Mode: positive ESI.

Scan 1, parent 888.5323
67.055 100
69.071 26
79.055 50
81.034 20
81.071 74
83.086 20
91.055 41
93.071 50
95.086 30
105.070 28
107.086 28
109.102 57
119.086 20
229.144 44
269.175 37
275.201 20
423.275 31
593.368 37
By mass alone: 119.086 C9H11+, 109.102 C8H13+, 107.086 C8H11+, 105.070 C8H9+, 95.086 C7H11+, 93.071 C7H9+, 91.055 C7H7+, 83.086 C6H11+, 81.071 C6H9+, 81.034 C5H5O+, 79.055 C6H7+. No formula scored well. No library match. Energy setting: 27.5.

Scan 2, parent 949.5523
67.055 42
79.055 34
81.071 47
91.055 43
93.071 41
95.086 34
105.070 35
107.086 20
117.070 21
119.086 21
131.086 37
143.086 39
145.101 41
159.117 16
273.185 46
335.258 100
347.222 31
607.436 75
By mass alone: 159.117 C12H15+, 145.101 C11H13+, 143.086 C11H11+, 131.086 C10H11+, 119.086 C9H11+, 117.070 C9H9+, 107.086 C8H11+, 105.070 C8H9+, 95.086 C7H11+, 93.071 C7H9+, 91.055 C7H7+, 81.071 C6H9+, 79.055 C6H7+. No formula scored well. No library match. Energy setting: 27.5.

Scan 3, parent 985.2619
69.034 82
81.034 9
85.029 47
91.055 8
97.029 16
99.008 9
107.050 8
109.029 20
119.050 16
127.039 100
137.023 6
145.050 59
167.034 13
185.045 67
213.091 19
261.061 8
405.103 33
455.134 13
Tentative composition C46H49O24+. Energy setting: 27.5.
Assigned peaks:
- 69.034 C4H5O+
- 81.034 C5H5O+
- 85.029 C4H5O2+
- 91.055 C7H7+
- 97.029 C5H5O2+
- 99.008 C4H3O3+
- 107.050 C7H7O+
- 109.029 C6H5O2+
- 119.050 C8H7O+
- 127.039 C6H7O3+
- 137.023 C7H5O3+
- 145.050 C6H9O4+
- 167.034 C8H7O4+
- 185.045 C8H9O5+
- 213.091 C14H13O2+
- 261.061 C10H13O8+
- 405.103 C16H21O12+
- 455.134 C24H23O9+

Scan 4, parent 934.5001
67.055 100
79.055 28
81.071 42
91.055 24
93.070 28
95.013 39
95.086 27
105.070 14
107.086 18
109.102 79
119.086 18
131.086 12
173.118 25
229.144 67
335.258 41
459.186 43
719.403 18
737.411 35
By mass alone: 173.118 C9H17O3+, 131.086 C10H11+, 119.086 C9H11+, 109.102 C8H13+, 107.086 C8H11+, 105.070 C8H9+, 95.086 C7H11+, 95.013 C5H3O2+, 93.070 C7H9+, 91.055 C7H7+, 81.071 C6H9+, 79.055 C6H7+. No formula scored well. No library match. Energy setting: 27.5.

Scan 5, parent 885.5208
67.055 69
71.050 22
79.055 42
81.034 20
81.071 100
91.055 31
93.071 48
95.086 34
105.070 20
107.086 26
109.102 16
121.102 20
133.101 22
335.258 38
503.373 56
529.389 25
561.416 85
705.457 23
Tentative composition C46H77O16+. Energy setting: 27.5.
Assigned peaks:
- 67.055 C5H7+
- 71.050 C4H7O+
- 79.055 C6H7+
- 81.034 C5H5O+
- 81.071 C6H9+
- 91.055 C7H7+
- 93.071 C7H9+
- 95.086 C7H11+
- 105.070 C8H9+
- 107.086 C8H11+
- 109.102 C8H13+
- 121.102 C9H13+
- 133.101 C10H13+
- 335.258 C21H35O3+
- 503.373 C31H51O5+
- 529.389 C33H53O5+
- 561.416 C34H57O6+
- 705.457 C40H65O10+

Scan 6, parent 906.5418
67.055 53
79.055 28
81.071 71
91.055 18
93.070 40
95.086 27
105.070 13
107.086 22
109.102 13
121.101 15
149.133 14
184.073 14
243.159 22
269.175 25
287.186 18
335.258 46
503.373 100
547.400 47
By mass alone: 149.133 C11H17+, 121.101 C9H13+, 109.102 C8H13+, 107.086 C8H11+, 105.070 C8H9+, 95.086 C7H11+, 93.070 C7H9+, 91.055 C7H7+, 81.071 C6H9+, 79.055 C6H7+. No formula scored well. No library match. Energy setting: 27.5.

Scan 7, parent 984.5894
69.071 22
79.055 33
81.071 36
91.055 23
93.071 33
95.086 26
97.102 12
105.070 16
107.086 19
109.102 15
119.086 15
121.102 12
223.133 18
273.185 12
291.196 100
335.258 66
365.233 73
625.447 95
By mass alone: 121.102 C9H13+, 119.086 C9H11+, 109.102 C8H13+, 107.086 C8H11+, 105.070 C8H9+, 97.102 C7H13+, 95.086 C7H11+, 93.071 C7H9+, 91.055 C7H7+, 81.071 C6H9+, 79.055 C6H7+. No formula scored well. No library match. Energy setting: 27.5.

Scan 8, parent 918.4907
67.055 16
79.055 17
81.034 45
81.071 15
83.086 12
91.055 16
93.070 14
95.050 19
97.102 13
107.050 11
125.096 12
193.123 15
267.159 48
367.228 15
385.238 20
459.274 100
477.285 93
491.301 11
By mass alone: 125.096 C8H13O+, 107.050 C7H7O+, 97.102 C7H13+, 95.050 C6H7O+, 93.070 C7H9+, 91.055 C7H7+, 83.086 C6H11+, 81.071 C6H9+, 81.034 C5H5O+, 79.055 C6H7+. No formula scored well. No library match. Energy setting: 27.5.

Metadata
Source given for the study: Pleuropterus multiflorus
Instrument: Q Exactive
Dataset: Reference metabolome of Pleuropterus multiflorus, several tissues, redundant spectra removed
